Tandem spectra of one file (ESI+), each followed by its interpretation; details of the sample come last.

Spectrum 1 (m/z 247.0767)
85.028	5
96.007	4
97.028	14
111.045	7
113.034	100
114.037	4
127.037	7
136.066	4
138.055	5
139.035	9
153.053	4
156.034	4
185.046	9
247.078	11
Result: Fragments with one fitting formula: 138.055 C7H8NO2+, 97.028 C5H5O2+. Formula: undetermined. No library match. Elutes at 0.3 min.

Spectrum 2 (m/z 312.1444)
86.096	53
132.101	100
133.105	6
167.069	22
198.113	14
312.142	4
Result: Best ion formula, uncertain: C15H22NO6+. Estimated probability 0.55. Elutes at 0.4 min.
Assigned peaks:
  312.142 precursor
  198.113 C10H16NO3+
  167.069 C9H11O3+
  132.101 C6H14NO2+
  86.096 C5H12N+

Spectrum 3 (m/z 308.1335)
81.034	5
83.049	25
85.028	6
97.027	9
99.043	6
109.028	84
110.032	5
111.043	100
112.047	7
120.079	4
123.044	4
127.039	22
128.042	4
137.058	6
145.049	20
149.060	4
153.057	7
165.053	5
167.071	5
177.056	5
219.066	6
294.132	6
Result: Ranked ion formulas (unconfirmed): C12H22NO8+ (score 0.86, explains 71%). If C12H22NO8+: main product ions: 145.049 C6H9O4+, 137.058 C8H9O2+, 127.039 C6H7O3+, 123.044 C7H7O2+, 111.043 C6H7O2+, 109.028 C6H5O2+, 99.043 C5H7O2+, 97.027 C5H5O2+, 85.028 C4H5O2+, 83.049 C5H7O+, 81.034 C5H5O+. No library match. Elutes at 0.5 min.

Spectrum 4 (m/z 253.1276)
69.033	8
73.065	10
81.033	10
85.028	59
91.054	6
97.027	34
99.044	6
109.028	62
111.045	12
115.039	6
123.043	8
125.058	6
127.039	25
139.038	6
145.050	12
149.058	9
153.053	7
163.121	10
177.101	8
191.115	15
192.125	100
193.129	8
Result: Best ion formula, uncertain: C10H21O7+. Estimated probability 0.55. Elutes at 0.5 min.
Possible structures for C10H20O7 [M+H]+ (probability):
  2-(3-hydroxybutoxy)-6-(hydroxymethyl)oxane-3,4,5-triol, CC(O)CCOC1OC(CO)C(O)C(O)C1O, p=0.04
  2-(1-ethoxyethoxy)-6-(hydroxymethyl)oxane-3,4,5-triol, CCOC(C)OC1OC(CO)C(O)C(O)C1O, p=0.04
  6-(2-hydroxyethoxymethyl)-2,5-dimethoxyoxane-3,4-diol, COC1OC(COCCO)C(OC)C(O)C1O, p=0.03
  not listed, p=0.89
Assigned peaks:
  153.053 C8H9O3+
  149.058 C9H9O2+
  139.038 C7H7O3+
  127.039 C6H7O3+
  125.058 C7H9O2+
  123.043 C7H7O2+
  115.039 C5H7O3+
  111.045 C6H7O2+
  109.028 C6H5O2+
  99.044 C5H7O2+
  97.027 C5H5O2+
  91.054 C7H7+
  85.028 C4H5O2+
  81.033 C5H5O+
  73.065 C4H9O+
  69.033 C4H5O+

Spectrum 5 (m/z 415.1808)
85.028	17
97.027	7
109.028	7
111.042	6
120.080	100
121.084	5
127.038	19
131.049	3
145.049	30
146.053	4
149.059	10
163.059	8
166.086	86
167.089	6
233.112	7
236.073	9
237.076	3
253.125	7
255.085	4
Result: Fragments with one fitting formula: 120.080 C8H10N+, 109.028 C6H5O2+, 85.028 C4H5O2+. Possible markers: 120.080 (phenylalanine immonium). Formula: undetermined. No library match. Elutes at 0.5 min.

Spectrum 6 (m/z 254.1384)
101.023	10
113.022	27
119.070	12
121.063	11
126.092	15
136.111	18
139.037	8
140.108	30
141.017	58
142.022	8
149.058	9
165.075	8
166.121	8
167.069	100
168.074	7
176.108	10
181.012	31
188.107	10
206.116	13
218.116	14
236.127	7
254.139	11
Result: C13H20NO4+; most likely C13H19NO4 as [M+H]+. No structure assigned. Estimated probability 0.79. Elutes at 0.7 min.
Assigned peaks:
  254.139 precursor
  236.127 C13H18NO3+ (loss of H2O)
  218.116 C13H16NO2+ (loss of 2 H2O)
  206.116 C12H16NO2+ (loss of CH4O2)
  188.107 C12H14NO+ (loss of CH6O3)
  167.069 C9H11O3+ (loss of C4H9NO)
  166.121 C10H16NO+ (loss of C3H4O3)
  141.017 C6H5O4+
  139.037 C7H7O3+
  136.111 C9H14N+
  121.063 C8H9O+
  119.070 C5H11O3+
  113.022 C5H5O3+
  101.023 C4H5O3+

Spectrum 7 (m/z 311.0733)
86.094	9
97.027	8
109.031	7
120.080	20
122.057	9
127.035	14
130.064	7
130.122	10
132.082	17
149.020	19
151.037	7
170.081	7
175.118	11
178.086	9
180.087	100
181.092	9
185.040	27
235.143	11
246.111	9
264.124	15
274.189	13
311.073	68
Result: Mass differences fit C6H10O5 to 149.020. Fragments with one fitting formula: 130.064 C9H8N+, 120.080 C8H10N+. Possible markers: 120.080 (phenylalanine immonium). Formula: undetermined. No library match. Elutes at 0.7 min.

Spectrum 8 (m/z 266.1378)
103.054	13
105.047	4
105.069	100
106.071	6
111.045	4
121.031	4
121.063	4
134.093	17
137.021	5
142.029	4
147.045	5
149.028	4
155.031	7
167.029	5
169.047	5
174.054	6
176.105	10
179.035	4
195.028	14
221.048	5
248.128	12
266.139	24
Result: Best ion formula, uncertain: C14H20NO4+. Estimated probability 0.69. Elutes at 0.7 min.
Assigned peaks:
  266.139 precursor
  248.128 C14H18NO3+ (loss of H2O)
  176.105 C11H14NO+ (loss of C3H6O3)
  121.063 C8H9O+
  105.069 C8H9+
  103.054 C8H7+

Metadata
Source given for the study: food metagenome
Mass spectrometer: maXis
Preparation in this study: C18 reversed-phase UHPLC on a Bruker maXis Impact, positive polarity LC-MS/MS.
Study design: A test dataset of diverse food samples (plant, meat, dairy, fish, processed foods) analysed by untargeted LC-MS/MS for a food ontology and metabolomics workshop. Each run is a different food item; no experimental intervention is designed.
Sample metadata: material: Raw Honey; setting: food; method: maXis Impact C18 RP-UHPLC positive mode
Project: GFOP CMI workshop test data
